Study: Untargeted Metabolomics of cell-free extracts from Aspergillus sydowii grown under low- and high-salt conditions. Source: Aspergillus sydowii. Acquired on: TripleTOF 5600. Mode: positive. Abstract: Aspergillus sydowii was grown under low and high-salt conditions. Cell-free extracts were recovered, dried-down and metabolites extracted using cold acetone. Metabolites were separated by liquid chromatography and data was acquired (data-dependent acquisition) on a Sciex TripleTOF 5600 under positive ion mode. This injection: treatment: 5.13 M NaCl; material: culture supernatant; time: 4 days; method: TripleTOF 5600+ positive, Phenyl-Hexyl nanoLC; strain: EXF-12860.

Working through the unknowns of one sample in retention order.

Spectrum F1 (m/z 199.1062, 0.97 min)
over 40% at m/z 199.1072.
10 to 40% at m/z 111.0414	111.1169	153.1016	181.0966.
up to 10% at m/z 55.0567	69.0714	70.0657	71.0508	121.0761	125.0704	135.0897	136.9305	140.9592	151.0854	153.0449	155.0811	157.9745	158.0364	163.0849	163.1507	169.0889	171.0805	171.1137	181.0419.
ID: C9H15N2O3+; most likely C9H14N2O3 as [M+H]+. No structure assigned. Estimated probability 0.81.
Assigned peaks: 70.0657 C4H8N+; 111.1169 C8H15+; 121.0761 C7H9N2+; 125.0704 C6H9N2O+; 153.1016 C8H13N2O+; 171.1137 C8H15N2O2+; 181.0966 C9H13N2O2+; 199.1072 precursor

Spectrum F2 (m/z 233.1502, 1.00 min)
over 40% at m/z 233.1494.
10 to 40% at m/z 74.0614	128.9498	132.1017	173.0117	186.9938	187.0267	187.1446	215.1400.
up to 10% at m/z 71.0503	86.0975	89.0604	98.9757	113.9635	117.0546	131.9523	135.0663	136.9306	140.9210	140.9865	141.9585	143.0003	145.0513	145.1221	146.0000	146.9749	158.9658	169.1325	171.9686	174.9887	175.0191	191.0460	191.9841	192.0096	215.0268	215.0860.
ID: C10H21N2O4+; most likely C10H20N2O4 as [M+H]+. No structure assigned.

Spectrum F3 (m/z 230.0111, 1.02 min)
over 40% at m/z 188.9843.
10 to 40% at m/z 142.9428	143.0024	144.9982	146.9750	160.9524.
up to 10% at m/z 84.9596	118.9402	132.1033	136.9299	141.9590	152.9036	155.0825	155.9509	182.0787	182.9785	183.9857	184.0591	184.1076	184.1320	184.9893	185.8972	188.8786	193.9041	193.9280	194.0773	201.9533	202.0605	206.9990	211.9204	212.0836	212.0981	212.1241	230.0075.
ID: Likely inorganic or metal-containing ion. Estimated probability 0.80.

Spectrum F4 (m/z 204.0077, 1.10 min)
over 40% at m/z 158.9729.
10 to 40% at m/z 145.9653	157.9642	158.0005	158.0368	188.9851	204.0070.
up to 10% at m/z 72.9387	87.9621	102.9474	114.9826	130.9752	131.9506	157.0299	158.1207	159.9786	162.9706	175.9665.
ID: Likely inorganic or metal-containing ion. Estimated probability 0.80.

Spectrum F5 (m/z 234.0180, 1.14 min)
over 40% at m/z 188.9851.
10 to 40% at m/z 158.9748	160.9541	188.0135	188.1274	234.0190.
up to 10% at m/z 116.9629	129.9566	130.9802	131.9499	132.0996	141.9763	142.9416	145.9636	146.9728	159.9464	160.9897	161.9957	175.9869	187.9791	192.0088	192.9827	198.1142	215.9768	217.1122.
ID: Likely inorganic or metal-containing ion. Estimated probability 0.80.

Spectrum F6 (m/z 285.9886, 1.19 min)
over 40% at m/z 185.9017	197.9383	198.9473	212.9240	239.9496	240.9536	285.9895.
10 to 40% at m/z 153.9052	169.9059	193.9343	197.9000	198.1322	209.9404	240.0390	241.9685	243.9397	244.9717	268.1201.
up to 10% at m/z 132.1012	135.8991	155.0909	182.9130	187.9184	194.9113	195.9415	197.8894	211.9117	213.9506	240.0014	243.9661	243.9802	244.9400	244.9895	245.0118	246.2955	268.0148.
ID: Likely inorganic or metal-containing ion. Estimated probability 0.80.

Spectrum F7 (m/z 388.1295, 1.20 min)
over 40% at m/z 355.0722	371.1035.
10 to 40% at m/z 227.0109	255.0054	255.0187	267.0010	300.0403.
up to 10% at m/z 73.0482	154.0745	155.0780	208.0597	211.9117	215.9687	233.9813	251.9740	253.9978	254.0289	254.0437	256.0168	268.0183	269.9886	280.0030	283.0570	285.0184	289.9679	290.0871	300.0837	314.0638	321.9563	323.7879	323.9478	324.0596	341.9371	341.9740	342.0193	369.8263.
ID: Likely siloxane background ion. Estimated probability 0.95.

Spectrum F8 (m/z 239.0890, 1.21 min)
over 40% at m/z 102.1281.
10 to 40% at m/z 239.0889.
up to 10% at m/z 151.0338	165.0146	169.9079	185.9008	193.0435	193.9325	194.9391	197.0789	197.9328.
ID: Ranked ion formulas (unconfirmed): C8H19N2O2S2+ (score 0.14, explains 42%).

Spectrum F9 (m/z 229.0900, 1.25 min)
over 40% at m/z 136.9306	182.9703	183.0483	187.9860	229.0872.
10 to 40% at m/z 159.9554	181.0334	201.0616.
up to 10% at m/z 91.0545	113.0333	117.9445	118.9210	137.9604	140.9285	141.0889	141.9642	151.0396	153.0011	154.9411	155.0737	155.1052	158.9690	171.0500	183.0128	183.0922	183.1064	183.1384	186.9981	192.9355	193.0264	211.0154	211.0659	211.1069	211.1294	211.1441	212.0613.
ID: Neutral losses: C2H6O to 183.0483. Small ions: 91.0545 C7H7+.

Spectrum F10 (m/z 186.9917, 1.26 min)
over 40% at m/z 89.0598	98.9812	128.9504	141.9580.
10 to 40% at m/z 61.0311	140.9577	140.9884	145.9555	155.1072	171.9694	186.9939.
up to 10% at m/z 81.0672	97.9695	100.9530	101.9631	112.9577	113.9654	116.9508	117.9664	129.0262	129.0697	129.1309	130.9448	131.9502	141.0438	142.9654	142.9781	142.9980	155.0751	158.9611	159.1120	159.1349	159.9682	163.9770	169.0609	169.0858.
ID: Likely inorganic or metal-containing ion. Estimated probability 0.80.

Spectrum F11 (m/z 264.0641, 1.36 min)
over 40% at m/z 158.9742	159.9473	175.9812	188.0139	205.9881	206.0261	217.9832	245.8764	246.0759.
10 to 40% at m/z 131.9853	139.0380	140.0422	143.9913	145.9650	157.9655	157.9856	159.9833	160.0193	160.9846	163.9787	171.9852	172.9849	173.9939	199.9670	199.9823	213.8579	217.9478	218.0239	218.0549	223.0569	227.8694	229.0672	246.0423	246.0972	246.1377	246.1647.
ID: Ranked ion formulas (unconfirmed): C8H14N3O5S+ (score 0.11, explains 57%).

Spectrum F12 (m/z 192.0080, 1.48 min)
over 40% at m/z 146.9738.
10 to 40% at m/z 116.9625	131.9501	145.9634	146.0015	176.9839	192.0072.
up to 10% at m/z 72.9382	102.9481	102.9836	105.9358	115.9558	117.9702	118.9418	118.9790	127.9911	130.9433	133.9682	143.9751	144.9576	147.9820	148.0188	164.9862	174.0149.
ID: Likely inorganic or metal-containing ion. Estimated probability 0.80.

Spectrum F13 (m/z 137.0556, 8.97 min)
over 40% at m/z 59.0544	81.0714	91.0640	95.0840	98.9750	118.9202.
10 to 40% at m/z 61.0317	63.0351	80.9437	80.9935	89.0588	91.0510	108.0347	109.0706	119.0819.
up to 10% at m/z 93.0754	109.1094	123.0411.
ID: Neutral losses: CH2O2 to 91.0510, C4H8 to 80.9935. Small ions: 89.0588 C4H9O2+.

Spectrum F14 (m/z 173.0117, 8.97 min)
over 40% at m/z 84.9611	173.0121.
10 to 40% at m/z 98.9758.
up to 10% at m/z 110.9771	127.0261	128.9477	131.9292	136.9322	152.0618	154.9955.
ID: Likely inorganic or metal-containing ion. Estimated probability 0.80.

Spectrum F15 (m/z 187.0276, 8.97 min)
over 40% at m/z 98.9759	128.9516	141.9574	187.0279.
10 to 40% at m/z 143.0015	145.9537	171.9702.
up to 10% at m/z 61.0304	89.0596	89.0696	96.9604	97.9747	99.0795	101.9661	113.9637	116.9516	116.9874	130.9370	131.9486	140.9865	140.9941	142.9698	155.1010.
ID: Likely inorganic or metal-containing ion. Estimated probability 0.80.

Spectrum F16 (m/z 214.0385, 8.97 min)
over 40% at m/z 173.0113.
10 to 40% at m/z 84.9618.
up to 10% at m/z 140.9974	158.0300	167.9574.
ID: Ranked ion formulas (unconfirmed): C8H9ClN3O2+ (score 0.79, explains 52%); C5H12NO6S+ (score 0.08, explains 44%). Top candidate: [M+H]+ of C8H8ClN3O2.
